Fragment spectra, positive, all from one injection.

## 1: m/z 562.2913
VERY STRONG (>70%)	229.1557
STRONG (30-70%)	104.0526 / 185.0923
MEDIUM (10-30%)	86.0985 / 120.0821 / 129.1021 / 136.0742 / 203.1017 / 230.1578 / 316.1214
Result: Ion C24H44N5O8S+, likely [M+H]+ of C24H43N5O8S; structure open. This scan alone may not settle the call. Eluted at 2.6 min.
Peak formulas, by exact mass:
  316.1214 C14H22NO5S+
  229.1557 C11H21N2O3+
  203.1017 C8H15N2O4+
  185.0923 C8H13N2O3+
  136.0742 C6H8N4+•
  129.1021 C6H13N2O+
  104.0526 C4H10NS+

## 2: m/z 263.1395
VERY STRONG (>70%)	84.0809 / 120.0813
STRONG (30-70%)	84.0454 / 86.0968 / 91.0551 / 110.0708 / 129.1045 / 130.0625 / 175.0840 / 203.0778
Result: Best ion formula, uncertain: C14H19N2O3+. Eluted at 2.3 min.

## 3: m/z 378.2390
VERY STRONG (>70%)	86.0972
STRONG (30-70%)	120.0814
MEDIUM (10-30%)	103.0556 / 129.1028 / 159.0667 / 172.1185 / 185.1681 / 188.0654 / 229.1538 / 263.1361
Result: Ion C20H32N3O4+, likely [M+H]+ of C20H31N3O4; structure open. Eluted at 2.7 min.

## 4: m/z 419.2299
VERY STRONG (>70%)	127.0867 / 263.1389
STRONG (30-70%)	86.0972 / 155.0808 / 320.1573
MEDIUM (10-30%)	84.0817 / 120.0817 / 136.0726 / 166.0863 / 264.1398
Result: Ion C21H31N4O5+, likely [M+H]+ of C21H30N4O5; structure open. This scan alone may not settle the call. Eluted at 2.6 min.
Possible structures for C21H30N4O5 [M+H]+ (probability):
  CC(C)C(N)C(=O)NCC(=O)N1CCCC1C(=O)NC(Cc1ccccc1)C(=O)O (in silico) 16%
  none of these 84%
Peak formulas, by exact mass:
  263.1389 C14H19N2O3+
  166.0863 C9H12NO2+
  155.0808 C7H11N2O2+
  127.0867 C6H11N2O+
  120.0817 C8H10N+
  86.0972 C5H12N+
  84.0817 C5H10N+

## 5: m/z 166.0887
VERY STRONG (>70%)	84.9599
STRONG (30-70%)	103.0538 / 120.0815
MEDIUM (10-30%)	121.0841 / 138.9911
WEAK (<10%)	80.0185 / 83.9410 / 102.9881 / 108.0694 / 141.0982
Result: Fragments with one fitting formula: 120.0815 C8H10N+. Eluted at 1.8 min.

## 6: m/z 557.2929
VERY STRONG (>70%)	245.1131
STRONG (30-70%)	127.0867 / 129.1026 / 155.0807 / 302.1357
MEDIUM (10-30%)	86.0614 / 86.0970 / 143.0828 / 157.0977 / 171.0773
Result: Ion C24H41N6O9+, likely [M+H]+ of C24H40N6O9; structure open. Eluted at 2.3 min.
Possible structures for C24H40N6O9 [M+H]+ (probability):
  CC(C)C(NC(=O)CN)C(=O)NC(C(=O)NCC(=O)N1CCCC1C(=O)NC(CCC(=O)O)C(=O)O)C(C)C (in silico) 15%
  none of these 85%
Peak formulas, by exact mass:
  302.1357 C12H20N3O6+
  171.0773 C7H11N2O3+
  157.0977 C7H13N2O2+
  155.0807 C7H11N2O2+
  129.1026 C6H13N2O+
  127.0867 C6H11N2O+
  86.0970 C5H12N+

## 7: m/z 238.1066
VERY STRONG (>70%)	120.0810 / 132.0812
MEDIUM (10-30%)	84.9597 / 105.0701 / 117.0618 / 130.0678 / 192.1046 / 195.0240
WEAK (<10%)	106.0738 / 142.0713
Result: [M+H]+ of C12H15NO4; a weak lead is 2-[(2-methoxyacetyl)amino]-3-phenylpropanoic acid, COCC(=O)NC(Cc1ccccc1)C(=O)O or something close to it. This scan alone may not settle the call. Eluted at 2.0 min.
Possible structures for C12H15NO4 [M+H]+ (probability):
  2-[(2-methoxyacetyl)amino]-3-phenylpropanoic acid, COCC(=O)NC(Cc1ccccc1)C(=O)O 30%
  N-lactoyl-phenylalanine, CC(O)C(=O)NC(Cc1ccccc1)C(=O)O 4%
  none of these 66%
Peak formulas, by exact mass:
  132.0812 C9H10N+
  120.0810 C8H10N+
  105.0701 C8H9+

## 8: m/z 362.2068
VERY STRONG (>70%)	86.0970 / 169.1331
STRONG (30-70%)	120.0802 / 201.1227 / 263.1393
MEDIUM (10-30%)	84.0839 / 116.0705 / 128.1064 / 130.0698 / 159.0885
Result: The ion is C19H28N3O4+. This scan alone may not settle the call. Eluted at 2.6 min.
Peak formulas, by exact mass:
  263.1393 C14H19N2O3+ (loss of C5H9NO)
  201.1227 C9H17N2O3+
  169.1331 C9H17N2O+
  128.1064 C7H14NO+
  120.0802 C8H10N+
  116.0705 C5H10NO2+
  86.0970 C5H12N+

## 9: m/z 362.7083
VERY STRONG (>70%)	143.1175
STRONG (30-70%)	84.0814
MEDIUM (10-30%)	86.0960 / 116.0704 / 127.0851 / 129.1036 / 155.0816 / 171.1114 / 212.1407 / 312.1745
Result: Fragments with one fitting formula: 116.0704 C5H10NO2+, 86.0960 C5H12N+, 84.0814 C5H10N+. Eluted at 2.2 min.

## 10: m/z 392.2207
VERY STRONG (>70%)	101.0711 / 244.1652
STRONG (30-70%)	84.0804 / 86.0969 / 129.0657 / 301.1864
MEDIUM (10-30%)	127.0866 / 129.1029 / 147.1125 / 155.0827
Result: Candidate ion formulas, none certain: C17H34N3O5S+ (89% of fragment height). Fragments with one fitting formula: 147.1125 C6H15N2O2+, 129.1029 C6H13N2O+, 129.0657 C5H9N2O2+, 101.0711 C4H9N2O+, 86.0969 C5H12N+, 84.0804 C5H10N+. Eluted at 2.3 min.

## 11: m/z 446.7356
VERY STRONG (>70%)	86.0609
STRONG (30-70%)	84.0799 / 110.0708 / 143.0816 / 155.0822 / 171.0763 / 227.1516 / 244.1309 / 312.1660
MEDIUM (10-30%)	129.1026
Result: Fragments with one fitting formula: 171.0763 C7H11N2O3+, 143.0816 C6H11N2O2+, 129.1026 C6H13N2O+, 110.0708 C5H8N3+, 86.0609 C4H8NO+, 84.0799 C5H10N+. Eluted at 2.2 min.

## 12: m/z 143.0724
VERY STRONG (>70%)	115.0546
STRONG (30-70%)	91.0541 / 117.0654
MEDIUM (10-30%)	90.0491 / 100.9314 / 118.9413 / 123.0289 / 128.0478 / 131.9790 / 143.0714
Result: Fragments with one fitting formula: 115.0546 C9H7+, 91.0541 C7H7+. Eluted at 2.0 min.

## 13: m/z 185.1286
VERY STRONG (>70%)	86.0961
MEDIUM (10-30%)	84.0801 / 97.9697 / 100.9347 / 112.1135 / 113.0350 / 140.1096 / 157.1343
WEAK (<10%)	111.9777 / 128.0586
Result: Best ion formula, uncertain: C9H17N2O2+. Class: Carboxylic acids and derivatives. Eluted at 2.4 min.
Possible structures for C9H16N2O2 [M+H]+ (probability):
  3-methyl-6-(2-methylpropyl)piperazine-2,5-dione, CC(C)CC1NC(=O)C(C)NC1=O 14%
  3-[(2S)-Butan-2-yl]-6-methylpiperazine-2,5-dione, CCC(C)C1NC(=O)C(C)NC1=O 10%
  3-butyl-5-methylpiperazine-2,6-dione, CCCCC1NC(C)C(=O)NC1=O 3%
  none of these 73%
Peak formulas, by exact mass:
  157.1343 C8H17N2O+ (loss of CO)
  113.0350 C4H5N2O2+ (loss of C5H12)
  86.0961 C5H12N+ (loss of C4H5NO2)
  84.0801 C5H10N+

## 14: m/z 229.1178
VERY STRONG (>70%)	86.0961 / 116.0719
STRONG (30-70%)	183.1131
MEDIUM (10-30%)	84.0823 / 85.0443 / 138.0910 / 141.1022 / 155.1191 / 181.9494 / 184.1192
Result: Best ion formula, uncertain: C10H17N2O4+. Eluted at 1.9 min.

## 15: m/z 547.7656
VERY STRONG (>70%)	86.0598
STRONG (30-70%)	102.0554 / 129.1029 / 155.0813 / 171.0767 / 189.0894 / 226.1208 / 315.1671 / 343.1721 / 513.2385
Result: Fragments with one fitting formula: 129.1029 C6H13N2O+, 102.0554 C4H8NO2+, 86.0598 C4H8NO+. Eluted at 2.2 min.

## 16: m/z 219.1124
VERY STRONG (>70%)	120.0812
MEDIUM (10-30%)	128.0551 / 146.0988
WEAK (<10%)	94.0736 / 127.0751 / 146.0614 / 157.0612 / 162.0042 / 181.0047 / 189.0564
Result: Ion C12H15N2O2+, likely [M+H]+ of C12H14N2O2; structure open. Eluted at 2.6 min.
Peak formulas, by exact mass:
  127.0751 C7H11O2+ (loss of C5H4N2)
  120.0812 C8H10N+ (loss of C4H5NO2)

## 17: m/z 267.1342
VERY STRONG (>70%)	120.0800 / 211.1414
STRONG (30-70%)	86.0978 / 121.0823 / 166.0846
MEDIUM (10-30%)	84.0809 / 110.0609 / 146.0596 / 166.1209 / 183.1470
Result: Best ion formula, uncertain: C13H19N2O4+. Eluted at 1.9 min.

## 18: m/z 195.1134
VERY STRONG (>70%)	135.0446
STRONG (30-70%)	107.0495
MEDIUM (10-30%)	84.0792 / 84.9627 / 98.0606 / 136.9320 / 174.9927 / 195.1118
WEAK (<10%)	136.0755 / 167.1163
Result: Ion C10H15N2O2+, likely [M+H]+ of C10H14N2O2; structure open. Eluted at 2.1 min.
Possible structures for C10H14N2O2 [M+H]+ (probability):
  4-[(2-aminoethylamino)methyl]benzoic acid, NCCNCc1ccc(C(=O)O)cc1 29%
  none of these 71%
Peak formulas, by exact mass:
  195.1118 C10H15N2O2+ (precursor)
  136.0755 C8H10NO+ (loss of C2H5NO)
  135.0446 C8H7O2+ (loss of C2H8N2)
  107.0495 C7H7O+ (loss of C3H8N2O)
  98.0606 C5H8NO+ (loss of C5H7NO)

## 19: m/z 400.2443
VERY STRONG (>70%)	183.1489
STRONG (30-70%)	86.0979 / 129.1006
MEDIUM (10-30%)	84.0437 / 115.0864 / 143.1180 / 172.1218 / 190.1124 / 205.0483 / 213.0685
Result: Best ion formula, uncertain: C19H34N3O6+. Eluted at 2.7 min.
Possible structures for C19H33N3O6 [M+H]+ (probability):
  COC(=O)CNC(=O)C(CC(C)C)NC(=O)C1CCCN1C(=O)OC(C)(C)C 21%
  CC(NC(=O)OC(C)(C)C)C(=O)N1CCC(C(=O)NC(C(=O)O)C(C)C)CC1 3%
  none of these 76%
Peak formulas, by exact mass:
  183.1489 C10H19N2O+
  143.1180 C7H15N2O+
  115.0864 C5H11N2O+
  84.0437 C4H6NO+

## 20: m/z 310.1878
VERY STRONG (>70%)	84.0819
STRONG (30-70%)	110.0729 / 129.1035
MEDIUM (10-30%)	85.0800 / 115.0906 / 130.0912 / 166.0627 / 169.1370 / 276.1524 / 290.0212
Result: Unknown. Eluted at 2.1 min.

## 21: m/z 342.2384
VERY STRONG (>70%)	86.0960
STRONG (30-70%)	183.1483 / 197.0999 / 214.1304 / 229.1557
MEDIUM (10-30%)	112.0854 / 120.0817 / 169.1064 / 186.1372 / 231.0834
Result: Ion C17H32N3O4+, likely [M+H]+ of C17H31N3O4; structure open. Eluted at 2.6 min.
Possible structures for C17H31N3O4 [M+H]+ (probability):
  diprotin A, CCC(C)C(N)C(=O)N1CCCC1C(=O)NC(C(=O)O)C(C)CC 14%
  Ile-Leu-Pro, CCC(C)C(N)C(=O)NC(CC(C)C)C(=O)N1CCCC1C(=O)O 7%
  none of these 79%
Peak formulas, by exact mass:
  229.1557 C11H21N2O3+
  183.1483 C10H19N2O+
  120.0817 C8H10N+
  86.0960 C5H12N+

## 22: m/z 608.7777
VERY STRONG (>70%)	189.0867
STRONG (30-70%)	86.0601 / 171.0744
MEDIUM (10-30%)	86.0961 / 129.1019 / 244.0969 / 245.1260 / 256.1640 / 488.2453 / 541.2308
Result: Fragments with one fitting formula: 86.0961 C5H12N+, 86.0601 C4H8NO+. Eluted at 2.5 min.

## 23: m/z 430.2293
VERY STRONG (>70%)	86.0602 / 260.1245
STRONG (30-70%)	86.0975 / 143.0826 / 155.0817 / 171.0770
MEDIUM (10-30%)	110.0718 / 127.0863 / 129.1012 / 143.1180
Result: Best ion formula, uncertain: C18H32N5O7+. Eluted at 2.3 min.
Peak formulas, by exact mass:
  260.1245 C10H18N3O5+
  171.0770 C7H11N2O3+
  155.0817 C7H11N2O2+
  143.1180 C7H15N2O+
  127.0863 C6H11N2O+
  110.0718 C5H8N3+
  86.0602 C4H8NO+

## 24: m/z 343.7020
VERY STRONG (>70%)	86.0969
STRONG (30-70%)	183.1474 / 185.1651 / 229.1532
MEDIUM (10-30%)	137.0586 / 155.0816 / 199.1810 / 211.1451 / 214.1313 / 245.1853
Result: Fragments with one fitting formula: 86.0969 C5H12N+. Eluted at 2.6 min.

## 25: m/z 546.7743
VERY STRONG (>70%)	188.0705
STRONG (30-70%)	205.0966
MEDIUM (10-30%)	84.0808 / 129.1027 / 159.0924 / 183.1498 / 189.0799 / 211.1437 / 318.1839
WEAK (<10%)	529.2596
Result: Fragments with one fitting formula: 129.1027 C6H13N2O+, 84.0808 C5H10N+. Eluted at 2.7 min.

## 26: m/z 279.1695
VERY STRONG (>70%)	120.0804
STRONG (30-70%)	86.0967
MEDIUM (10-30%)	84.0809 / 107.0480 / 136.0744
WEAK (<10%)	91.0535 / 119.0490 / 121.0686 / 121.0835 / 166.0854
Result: [M+H]+ of C15H22N2O3; probably H-Ile-Phe, CCC(C)C(N)C(=O)NC(Cc1ccccc1)C(=O)O or a near isomer. Class: Carboxylic acids and derivatives. Eluted at 2.6 min.
Possible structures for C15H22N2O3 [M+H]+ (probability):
  H-Leu-Phe-OH, CC(C)CC(N)C(=O)NC(Cc1ccccc1)C(=O)O 30%
  H-Ile-Phe, CCC(C)C(N)C(=O)NC(Cc1ccccc1)C(=O)O 12%
  none of these 58%
Peak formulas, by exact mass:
  166.0854 C9H12NO2+
  120.0804 C8H10N+
  119.0490 C8H7O+
  91.0535 C7H7+
  86.0967 C5H12N+
  84.0809 C5H10N+

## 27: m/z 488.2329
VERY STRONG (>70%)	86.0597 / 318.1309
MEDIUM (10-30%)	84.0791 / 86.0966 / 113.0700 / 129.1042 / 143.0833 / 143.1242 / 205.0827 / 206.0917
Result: [M+H]+ of C24H33N5O4S; probably Cc1ncsc1-c1ccc(CNC(=O)C2CC(O)CN2C(=O)C(NC(=O)CN)C(C)(C)C)cc1 or a near isomer. Class: Carboxylic acids and derivatives. Eluted at 2.2 min.
Possible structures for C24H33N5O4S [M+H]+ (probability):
  Cc1ncsc1-c1ccc(CNC(=O)C2CC(O)CN2C(=O)C(NC(=O)CN)C(C)(C)C)cc1 70%
  none of these 30%
Peak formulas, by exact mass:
  318.1309 C21H20NS+
  206.0917 C10H12N3O2+
  113.0700 C5H9N2O+
  86.0966 C5H12N+
  86.0597 C4H8NO+

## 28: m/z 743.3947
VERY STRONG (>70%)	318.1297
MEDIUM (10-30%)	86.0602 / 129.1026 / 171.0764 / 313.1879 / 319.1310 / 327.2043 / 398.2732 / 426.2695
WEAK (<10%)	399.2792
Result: Best ion formula, uncertain: C32H55N8O12+. Eluted at 2.5 min.
Peak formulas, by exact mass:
  171.0764 C7H11N2O3+
  129.1026 C6H13N2O+
  86.0602 C4H8NO+

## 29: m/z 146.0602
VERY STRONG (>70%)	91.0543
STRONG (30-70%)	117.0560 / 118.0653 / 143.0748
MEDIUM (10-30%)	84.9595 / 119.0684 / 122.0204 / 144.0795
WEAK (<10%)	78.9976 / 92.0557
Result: The ion is C9H8NO+. This scan alone may not settle the call. Eluted at 1.9 min.

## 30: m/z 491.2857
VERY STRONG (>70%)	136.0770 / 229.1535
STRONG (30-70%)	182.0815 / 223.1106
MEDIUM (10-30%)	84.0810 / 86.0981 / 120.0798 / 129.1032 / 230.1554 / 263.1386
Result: Best ion formula, uncertain: C25H39N4O6+. Eluted at 2.6 min.
Possible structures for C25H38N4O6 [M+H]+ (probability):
  tyrosyl-l-valyl-l-prolyl-l-leucine, CC(C)CC(NC(=O)C1CCCN1C(=O)C(NC(=O)C(N)Cc1ccc(O)cc1)C(C)C)C(=O)O 34%
  none of these 66%
Peak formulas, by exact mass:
  263.1386 C14H19N2O3+
  229.1535 C11H21N2O3+
  182.0815 C9H12NO3+
  120.0798 C8H10N+
  84.0810 C5H10N+

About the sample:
Mass spectrometer: maXis
Sample metadata: extract: methanol; run type: medium control; medium: fecal culture medium with bile salts; strain: Peptostreptococcus sp. CC14N; time: 72 h anaerobic incubation; method: polar C18 reverse phase, positive ESI, maXis Q-ToF
Title: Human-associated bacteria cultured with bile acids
